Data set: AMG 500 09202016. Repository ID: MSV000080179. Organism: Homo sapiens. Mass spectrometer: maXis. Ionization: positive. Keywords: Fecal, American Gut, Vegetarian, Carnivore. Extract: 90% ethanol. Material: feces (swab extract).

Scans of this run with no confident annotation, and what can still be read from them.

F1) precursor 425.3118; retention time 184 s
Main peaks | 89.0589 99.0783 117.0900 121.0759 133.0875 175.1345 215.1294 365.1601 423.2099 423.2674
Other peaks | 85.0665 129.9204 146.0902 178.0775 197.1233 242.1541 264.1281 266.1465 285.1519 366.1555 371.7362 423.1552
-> [M+H]+ of C21H44O8, probably PPG (7), CC(O)COC(C)COC(C)COC(C)COC(C)COC(C)COC(C)CO.

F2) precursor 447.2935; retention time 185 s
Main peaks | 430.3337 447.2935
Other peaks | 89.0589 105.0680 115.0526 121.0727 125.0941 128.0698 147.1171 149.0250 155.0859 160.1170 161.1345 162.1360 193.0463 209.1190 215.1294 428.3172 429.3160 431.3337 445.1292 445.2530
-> Tentative composition C21H44NaO8+. Another ion of the same compound would help confirm this.

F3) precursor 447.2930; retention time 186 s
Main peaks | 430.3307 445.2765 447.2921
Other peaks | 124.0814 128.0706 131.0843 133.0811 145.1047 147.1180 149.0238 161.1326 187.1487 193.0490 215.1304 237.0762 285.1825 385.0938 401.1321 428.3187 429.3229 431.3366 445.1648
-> Tentative composition C21H44NaO8+. Another ion of the same compound would help confirm this.

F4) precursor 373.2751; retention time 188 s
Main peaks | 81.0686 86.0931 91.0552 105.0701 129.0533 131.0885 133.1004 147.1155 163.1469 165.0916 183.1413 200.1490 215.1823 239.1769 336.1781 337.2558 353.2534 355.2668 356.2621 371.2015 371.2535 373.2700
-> The ion is C24H37O3+. A better scan would help confirm this.

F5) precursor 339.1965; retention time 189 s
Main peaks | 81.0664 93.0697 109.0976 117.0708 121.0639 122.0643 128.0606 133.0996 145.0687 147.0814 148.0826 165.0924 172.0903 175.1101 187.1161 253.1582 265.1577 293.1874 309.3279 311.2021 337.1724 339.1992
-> Tentative composition C22H27O3+.

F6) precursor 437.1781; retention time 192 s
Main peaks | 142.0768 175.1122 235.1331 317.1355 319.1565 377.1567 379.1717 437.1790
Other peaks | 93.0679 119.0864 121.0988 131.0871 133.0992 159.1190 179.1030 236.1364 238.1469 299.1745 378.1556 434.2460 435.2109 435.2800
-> Tentative composition C20H30NaO9+.
Annotated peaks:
- 142.0768 C11H10+•
- 179.1030 C9H16NaO2+
- 235.1331 C14H19O3+
- 437.1790 C20H30NaO9+ (precursor)

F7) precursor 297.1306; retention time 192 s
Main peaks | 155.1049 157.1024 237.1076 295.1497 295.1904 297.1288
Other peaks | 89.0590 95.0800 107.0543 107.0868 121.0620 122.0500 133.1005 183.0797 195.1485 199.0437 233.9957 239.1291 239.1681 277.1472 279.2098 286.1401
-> Tentative composition C13H22NaO6+.

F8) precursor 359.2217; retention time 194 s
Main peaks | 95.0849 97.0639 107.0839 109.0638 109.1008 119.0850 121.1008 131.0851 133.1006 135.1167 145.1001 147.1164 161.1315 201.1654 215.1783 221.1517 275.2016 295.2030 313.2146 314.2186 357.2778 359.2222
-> Likely formula C22H30O4 ([M+H]+, ion C22H31O4+). Likely class: Steroids and steroid derivatives.
Possible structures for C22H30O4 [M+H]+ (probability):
- 0.15 CC(=O)C1(OC=O)CCC2C3CCC4=CC(=O)CCC4(C)C3CCC21C
- 0.13 CC1CC2C3CCC4=CC(=O)CCC4(C)C3CCC2(C)C1C(=O)C(=O)O
- 0.05 CC1CC2C(CCC3(C)C(C(=O)C(=O)O)CCC23)C2(C)CCC(=O)C=C12
- 0.67 not listed
Annotated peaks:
- 95.0849 C7H11+
- 97.0639 C6H9O+
- 109.0638 C7H9O+
- 109.1008 C8H13+
- 119.0850 C9H11+
- 121.1008 C9H13+
- 131.0851 C10H11+
- 133.1006 C10H13+
- 135.1167 C10H15+
- 145.1001 C11H13+
- 147.1164 C11H15+
- 161.1315 C12H17+
- 215.1783 C16H23+
- 221.1517 C14H21O2+
- 295.2030 C21H27O+
- 313.2146 C21H29O2+
- 359.2222 C22H31O4+ (precursor)

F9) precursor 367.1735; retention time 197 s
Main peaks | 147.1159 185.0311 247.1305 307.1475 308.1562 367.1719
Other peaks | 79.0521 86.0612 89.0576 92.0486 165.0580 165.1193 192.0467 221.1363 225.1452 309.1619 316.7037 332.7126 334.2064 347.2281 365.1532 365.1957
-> Tentative composition C17H28NaO7+. A better scan would help confirm this.

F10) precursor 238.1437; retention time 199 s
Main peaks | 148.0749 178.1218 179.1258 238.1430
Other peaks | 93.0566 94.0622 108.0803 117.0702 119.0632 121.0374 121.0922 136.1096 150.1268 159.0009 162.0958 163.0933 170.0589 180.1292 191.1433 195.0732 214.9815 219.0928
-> Tentative composition C13H20NO3+.
Annotated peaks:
- 148.0749 C9H10NO+
- 150.1268 C10H16N+
- 178.1218 C11H16NO+
- 238.1430 C13H20NO3+ (precursor)

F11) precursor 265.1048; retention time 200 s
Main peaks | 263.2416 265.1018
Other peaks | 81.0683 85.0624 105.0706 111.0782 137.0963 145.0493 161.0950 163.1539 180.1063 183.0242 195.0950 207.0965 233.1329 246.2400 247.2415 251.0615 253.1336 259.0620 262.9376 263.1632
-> Low-mass fragments fit 137.0963 C9H13O+. No formula scored well. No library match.

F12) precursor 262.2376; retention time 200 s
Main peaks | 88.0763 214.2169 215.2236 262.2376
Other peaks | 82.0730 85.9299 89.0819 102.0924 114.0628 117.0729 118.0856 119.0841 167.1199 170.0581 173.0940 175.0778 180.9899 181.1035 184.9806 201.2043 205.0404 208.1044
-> Tentative composition C14H32NO3+. A better scan would help confirm this.

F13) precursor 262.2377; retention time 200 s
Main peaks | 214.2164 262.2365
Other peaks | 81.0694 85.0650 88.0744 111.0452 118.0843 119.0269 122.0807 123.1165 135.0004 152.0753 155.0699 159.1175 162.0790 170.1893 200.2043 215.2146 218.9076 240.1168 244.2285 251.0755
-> Tentative composition C14H32NO3+.
Annotated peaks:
- 81.0694 C6H9+
- 85.0650 C5H9O+
- 88.0744 C4H10NO+
- 122.0807 C4H12NO3+
- 123.1165 C9H15+
- 170.1893 C11H24N+
- 214.2164 C13H28NO+
- 262.2365 C14H32NO3+ (precursor)

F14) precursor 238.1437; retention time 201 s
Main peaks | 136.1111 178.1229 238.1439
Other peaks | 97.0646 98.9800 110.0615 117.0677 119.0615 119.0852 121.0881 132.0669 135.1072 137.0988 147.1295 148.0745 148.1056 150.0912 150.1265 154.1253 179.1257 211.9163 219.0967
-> Likely formula C13H19NO3 ([M+H]+, ion C13H20NO3+).
Annotated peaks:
- 97.0646 C6H9O+
- 119.0852 C9H11+
- 136.1111 C9H14N+
- 148.0745 C9H10NO+
- 150.0912 C9H12NO+
- 150.1265 C10H16N+
- 178.1229 C11H16NO+
- 238.1439 C13H20NO3+ (precursor)

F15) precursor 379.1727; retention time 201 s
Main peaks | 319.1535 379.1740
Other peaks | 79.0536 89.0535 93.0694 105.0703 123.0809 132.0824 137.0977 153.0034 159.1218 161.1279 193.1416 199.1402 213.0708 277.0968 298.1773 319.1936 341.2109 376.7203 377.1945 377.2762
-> Low-mass fragments fit 105.0703 C8H9+, 93.0694 C7H9+, 79.0536 C6H7+. No formula scored well. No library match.

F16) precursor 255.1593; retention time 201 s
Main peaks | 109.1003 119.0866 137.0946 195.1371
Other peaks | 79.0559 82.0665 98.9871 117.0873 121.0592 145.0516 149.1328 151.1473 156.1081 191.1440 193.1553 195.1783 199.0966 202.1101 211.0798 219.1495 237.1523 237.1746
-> Likely formula C14H22O4 ([M+H]+, ion C14H23O4+).
Possible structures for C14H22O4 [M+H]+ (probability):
- 0.10 (6-heptyl-5-oxo-2H-pyran-2-yl) acetate, CCCCCCCC1OC(OC(C)=O)C=CC1=O
- 0.04 Pestalolide B, C=C1C(=O)OC(C(=O)OC)C1CCCCCCC
- 0.03 methyl 4-(5-acetyloxy-1-bicyclo[3.2.0]heptanyl)butanoate, COC(=O)CCCC12CCCC1(OC(C)=O)CC2
- 0.83 not listed
Annotated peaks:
- 109.1003 C8H13+
- 137.0946 C9H13O+
- 151.1473 C11H19+
- 195.1371 C12H19O2+
- 199.0966 C10H15O4+

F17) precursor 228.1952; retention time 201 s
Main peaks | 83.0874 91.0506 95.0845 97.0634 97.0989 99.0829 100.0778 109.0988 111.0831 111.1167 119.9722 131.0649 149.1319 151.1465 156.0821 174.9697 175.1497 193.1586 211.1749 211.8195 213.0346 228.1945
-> [M+H]+ of C13H25NO2; best candidate, uncertain: 1-(heptan-2-ylamino)cyclopentane-1-carboxylic acid, CCCCCC(C)NC1(C(=O)O)CCCC1.

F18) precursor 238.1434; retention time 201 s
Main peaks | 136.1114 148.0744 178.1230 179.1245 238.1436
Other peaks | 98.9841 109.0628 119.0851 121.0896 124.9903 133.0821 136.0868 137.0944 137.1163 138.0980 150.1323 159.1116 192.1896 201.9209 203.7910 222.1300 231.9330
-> The ion is C13H20NO3+. A better scan would help confirm this.

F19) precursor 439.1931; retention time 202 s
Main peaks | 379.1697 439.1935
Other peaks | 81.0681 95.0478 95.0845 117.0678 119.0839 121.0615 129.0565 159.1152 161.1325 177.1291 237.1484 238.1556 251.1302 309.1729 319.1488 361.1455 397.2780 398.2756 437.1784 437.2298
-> Tentative composition C20H32NaO9+.
Annotated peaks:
- 95.0478 C6H7O+
- 95.0845 C7H11+
- 119.0839 C9H11+
- 121.0615 C6H10NaO+
- 159.1152 C12H15+
- 161.1325 C12H17+
- 237.1484 C14H21O3+
- 238.1556 C14H22O3+•
- 319.1488 C16H24NaO5+
- 361.1455 C14H26NaO9+
- 379.1697 C18H28NaO7+
- 439.1935 C20H32NaO9+ (precursor)

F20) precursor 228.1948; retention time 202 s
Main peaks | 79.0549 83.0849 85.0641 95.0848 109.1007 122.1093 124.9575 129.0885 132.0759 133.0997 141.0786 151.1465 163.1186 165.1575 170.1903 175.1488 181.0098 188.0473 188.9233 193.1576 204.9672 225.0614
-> Losses from the precursor: H2O + NH3 to 193.1576. Low-mass fragments fit 170.1903 C11H24N+, 151.1465 C11H19+, 109.1007 C8H13+, 95.0848 C7H11+, 83.0849 C6H11+. No formula scored well. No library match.

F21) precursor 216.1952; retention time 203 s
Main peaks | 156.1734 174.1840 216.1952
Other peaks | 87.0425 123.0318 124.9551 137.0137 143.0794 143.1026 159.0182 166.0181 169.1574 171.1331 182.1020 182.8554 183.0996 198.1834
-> Likely formula C12H25NO2 ([M+H]+, ion C12H26NO2+). A better scan would help confirm this.
Possible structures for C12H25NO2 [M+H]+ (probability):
- 0.13 CC(=O)NCCCCCCCCCCO (in silico)
- 0.04 CCCCCCCCN(CCO)C(C)=O (in silico)
- 0.83 not listed
Annotated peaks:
- 156.1734 C10H22N+
- 174.1840 C10H24NO+
- 198.1834 C12H24NO+
- 216.1952 C12H26NO2+ (precursor)

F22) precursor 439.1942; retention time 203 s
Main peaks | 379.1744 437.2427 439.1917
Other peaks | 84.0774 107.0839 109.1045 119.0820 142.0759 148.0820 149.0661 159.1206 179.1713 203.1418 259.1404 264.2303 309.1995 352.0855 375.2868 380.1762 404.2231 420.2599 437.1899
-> The ion is C20H32NaO9+. A better scan would help confirm this.
